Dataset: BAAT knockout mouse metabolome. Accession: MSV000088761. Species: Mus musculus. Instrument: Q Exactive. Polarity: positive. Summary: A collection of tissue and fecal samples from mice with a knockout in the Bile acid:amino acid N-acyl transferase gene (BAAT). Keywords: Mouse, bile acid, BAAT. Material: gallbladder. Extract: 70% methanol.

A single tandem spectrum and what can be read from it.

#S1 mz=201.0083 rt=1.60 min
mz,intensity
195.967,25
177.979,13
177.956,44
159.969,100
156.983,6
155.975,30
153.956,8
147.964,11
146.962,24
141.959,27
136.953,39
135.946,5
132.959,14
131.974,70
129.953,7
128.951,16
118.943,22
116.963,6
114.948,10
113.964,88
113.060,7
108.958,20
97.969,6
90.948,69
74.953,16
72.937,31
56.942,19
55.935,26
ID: Likely inorganic or metal-containing ion.
